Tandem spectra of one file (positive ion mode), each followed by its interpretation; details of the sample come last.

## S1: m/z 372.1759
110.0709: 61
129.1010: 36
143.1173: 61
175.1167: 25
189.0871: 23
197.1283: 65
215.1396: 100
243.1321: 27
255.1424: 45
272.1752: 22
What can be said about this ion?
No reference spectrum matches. Ranked ion formulas (unconfirmed): C16H26N3O7+ (score 0.10, explains 76%). Precursor loses C5H7NO3 to 243.1321. It comes off at 3.3 min.

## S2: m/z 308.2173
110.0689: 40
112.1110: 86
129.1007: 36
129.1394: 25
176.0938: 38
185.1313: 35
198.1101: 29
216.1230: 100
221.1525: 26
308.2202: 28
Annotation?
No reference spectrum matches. No formula scored well. Fragments with one fitting formula: 129.1394 C7H17N2+, 112.1110 C7H14N+. It comes off at 3.3 min.

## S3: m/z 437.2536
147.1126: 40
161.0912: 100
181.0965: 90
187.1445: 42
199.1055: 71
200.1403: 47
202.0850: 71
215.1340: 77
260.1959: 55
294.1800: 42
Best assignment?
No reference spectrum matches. No formula scored well. It comes off at 3.3 min.

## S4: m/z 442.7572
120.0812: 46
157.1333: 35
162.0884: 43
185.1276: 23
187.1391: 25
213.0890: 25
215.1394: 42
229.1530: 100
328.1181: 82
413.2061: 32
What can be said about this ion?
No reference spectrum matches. No formula scored well. Fragments with one fitting formula: 120.0812 C8H10N+. It comes off at 3.6 min.

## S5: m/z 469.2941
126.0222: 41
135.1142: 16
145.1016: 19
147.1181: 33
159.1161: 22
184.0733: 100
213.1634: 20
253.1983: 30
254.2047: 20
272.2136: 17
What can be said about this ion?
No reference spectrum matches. No formula scored well. Fragments with one fitting formula: 159.1161 C12H15+, 145.1016 C11H13+. It comes off at 5.3 min.

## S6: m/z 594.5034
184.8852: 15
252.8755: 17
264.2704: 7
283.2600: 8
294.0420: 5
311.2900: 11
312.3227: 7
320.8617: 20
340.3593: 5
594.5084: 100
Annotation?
Best ion formula, uncertain: C34H69NNaO5+. This ion alone may not settle the call. It comes off at 8.8 min.

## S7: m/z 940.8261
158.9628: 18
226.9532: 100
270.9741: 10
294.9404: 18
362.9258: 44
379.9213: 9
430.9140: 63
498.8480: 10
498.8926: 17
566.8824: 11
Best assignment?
Best ion formula, uncertain: C60H110NO6+. Much of the strong signal is not assigned to this ion. It comes off at 12.1 min.

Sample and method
Source given for the study: animalia
Acquired on: maXis
Preparation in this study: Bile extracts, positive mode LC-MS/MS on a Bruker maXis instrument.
Material: bile
Method: positive mode LC-MS/MS, maXis
Study: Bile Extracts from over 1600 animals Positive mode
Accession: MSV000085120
